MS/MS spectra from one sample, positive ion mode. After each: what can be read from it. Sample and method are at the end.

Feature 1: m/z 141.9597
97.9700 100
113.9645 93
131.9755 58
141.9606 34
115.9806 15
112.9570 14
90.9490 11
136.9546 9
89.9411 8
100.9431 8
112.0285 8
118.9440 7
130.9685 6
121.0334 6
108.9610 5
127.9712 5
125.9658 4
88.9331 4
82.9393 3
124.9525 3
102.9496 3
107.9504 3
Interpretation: Reads as inorganic or metal-containing ion. Confidence 0.80. It comes off at 14.0 min.

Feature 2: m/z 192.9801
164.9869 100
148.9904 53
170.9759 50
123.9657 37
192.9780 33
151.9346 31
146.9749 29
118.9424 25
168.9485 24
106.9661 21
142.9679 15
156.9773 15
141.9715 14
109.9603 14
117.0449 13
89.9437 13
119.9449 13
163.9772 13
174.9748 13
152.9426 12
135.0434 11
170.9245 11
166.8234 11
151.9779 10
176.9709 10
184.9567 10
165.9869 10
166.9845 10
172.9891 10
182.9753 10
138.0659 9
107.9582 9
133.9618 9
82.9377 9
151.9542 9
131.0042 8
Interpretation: Reads as inorganic or metal-containing ion. Confidence 0.65. It comes off at 14.1 min.

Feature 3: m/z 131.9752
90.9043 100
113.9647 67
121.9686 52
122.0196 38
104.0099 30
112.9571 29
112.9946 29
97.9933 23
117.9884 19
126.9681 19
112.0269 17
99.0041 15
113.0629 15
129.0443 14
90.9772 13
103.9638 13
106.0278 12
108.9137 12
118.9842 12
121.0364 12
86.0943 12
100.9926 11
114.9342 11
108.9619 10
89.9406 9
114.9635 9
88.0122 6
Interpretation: Mass differences fit H2O to 113.9647. No confident formula. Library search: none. It comes off at 14.0 min.

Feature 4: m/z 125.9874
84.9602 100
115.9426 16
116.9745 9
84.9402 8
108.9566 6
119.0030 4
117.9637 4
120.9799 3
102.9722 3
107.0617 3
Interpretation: Reads as inorganic or metal-containing ion. Confidence 0.80. It comes off at 14.0 min.

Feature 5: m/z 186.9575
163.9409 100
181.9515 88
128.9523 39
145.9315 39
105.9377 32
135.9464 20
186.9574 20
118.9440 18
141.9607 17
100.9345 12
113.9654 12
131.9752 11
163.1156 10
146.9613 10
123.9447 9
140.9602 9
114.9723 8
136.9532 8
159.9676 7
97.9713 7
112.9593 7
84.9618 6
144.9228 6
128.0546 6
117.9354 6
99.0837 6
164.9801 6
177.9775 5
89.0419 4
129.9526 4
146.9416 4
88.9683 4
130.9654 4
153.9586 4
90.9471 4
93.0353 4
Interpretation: Reads as inorganic or metal-containing ion. Confidence 0.80. It comes off at 14.0 min.

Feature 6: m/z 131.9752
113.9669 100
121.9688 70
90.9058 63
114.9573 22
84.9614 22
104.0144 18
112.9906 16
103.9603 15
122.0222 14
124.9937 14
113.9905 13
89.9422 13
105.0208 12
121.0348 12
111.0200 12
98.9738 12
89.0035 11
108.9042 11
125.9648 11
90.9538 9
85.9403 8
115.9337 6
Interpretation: Reads as inorganic or metal-containing ion. Confidence 0.65. It comes off at 14.0 min.

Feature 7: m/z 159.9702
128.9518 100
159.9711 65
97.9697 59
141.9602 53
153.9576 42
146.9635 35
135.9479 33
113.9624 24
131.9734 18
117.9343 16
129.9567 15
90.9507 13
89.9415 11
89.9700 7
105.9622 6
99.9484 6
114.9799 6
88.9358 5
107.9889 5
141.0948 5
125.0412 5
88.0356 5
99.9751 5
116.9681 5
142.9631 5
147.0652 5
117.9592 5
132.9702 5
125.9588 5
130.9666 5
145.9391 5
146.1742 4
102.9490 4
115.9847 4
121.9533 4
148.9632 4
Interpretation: Reads as inorganic or metal-containing ion. Confidence 0.80. It comes off at 14.1 min.

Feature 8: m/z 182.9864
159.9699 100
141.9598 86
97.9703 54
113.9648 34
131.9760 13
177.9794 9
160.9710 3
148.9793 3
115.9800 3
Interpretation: Reads as inorganic or metal-containing ion. Confidence 0.80. It comes off at 14.0 min.

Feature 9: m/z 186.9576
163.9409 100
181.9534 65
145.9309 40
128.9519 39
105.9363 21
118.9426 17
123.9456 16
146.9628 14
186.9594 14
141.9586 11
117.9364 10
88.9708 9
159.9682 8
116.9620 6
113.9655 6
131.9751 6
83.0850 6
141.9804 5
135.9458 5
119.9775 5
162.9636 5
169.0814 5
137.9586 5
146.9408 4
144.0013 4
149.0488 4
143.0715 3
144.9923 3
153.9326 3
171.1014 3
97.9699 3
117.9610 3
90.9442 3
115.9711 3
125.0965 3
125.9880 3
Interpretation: Reads as inorganic or metal-containing ion. Confidence 0.80. It comes off at 14.1 min.

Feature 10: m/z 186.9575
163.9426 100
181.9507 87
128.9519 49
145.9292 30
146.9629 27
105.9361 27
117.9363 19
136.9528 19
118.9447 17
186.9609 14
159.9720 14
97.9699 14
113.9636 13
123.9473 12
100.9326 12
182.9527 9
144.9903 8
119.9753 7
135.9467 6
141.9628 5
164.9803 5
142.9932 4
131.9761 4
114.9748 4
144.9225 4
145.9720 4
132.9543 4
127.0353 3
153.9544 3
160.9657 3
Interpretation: Reads as inorganic or metal-containing ion. Confidence 0.80. It comes off at 14.0 min.

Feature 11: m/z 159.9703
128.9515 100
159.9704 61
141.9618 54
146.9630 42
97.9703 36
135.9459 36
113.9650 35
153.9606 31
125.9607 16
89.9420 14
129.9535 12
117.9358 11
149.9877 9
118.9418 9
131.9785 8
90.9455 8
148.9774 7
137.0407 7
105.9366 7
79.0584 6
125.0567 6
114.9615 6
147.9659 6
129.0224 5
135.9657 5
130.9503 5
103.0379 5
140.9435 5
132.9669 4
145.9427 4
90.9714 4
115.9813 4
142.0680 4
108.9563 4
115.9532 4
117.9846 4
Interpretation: Reads as inorganic or metal-containing ion. Confidence 0.80. It comes off at 14.1 min.

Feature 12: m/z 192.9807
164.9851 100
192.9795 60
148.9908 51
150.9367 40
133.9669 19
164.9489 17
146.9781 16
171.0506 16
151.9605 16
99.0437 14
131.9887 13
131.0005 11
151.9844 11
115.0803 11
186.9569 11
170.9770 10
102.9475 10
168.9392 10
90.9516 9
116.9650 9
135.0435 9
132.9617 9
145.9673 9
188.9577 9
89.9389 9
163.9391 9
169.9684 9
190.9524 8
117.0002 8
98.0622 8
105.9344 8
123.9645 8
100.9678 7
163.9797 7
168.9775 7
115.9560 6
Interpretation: Reads as inorganic or metal-containing ion. Confidence 0.65. It comes off at 14.1 min.

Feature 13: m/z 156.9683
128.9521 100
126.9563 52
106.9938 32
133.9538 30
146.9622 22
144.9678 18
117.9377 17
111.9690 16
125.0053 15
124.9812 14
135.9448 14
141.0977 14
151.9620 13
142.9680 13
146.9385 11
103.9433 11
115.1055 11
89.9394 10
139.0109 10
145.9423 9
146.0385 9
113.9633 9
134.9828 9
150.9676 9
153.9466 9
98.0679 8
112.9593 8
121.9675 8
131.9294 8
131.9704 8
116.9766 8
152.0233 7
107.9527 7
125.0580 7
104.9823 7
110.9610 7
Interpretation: Reads as inorganic or metal-containing ion. Confidence 0.65. It comes off at 14.0 min.

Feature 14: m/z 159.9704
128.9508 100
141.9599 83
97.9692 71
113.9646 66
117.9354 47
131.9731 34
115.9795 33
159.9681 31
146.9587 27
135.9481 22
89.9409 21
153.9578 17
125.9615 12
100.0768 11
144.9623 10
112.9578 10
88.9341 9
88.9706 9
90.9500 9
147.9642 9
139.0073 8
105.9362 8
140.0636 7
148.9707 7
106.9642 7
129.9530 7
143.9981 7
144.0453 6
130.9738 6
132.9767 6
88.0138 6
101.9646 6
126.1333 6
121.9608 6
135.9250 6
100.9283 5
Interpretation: Reads as inorganic or metal-containing ion. Confidence 0.80. It comes off at 14.1 min.

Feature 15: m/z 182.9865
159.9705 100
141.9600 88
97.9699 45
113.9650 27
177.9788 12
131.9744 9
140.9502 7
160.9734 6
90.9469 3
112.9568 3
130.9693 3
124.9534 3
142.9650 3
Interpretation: Reads as inorganic or metal-containing ion. Confidence 0.80. It comes off at 14.0 min.

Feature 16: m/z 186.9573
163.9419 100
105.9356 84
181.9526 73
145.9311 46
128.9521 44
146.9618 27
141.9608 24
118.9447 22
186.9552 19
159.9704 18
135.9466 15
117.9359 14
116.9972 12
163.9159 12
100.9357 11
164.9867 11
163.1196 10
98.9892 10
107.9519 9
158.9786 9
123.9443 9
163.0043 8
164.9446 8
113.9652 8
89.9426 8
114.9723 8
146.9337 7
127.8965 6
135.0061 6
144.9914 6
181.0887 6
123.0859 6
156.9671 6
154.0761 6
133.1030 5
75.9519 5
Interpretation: Reads as inorganic or metal-containing ion. Confidence 0.80. It comes off at 14.1 min.

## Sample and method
Sample origin: Mus musculus
MS platform: maXis 4G
Preparation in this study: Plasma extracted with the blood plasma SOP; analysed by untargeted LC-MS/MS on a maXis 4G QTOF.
Group: germ-free mouse
Dataset: Nobel twin study blood plasma
Keywords: blood, serum, twins, NAFLD, Cirrhosis
Repository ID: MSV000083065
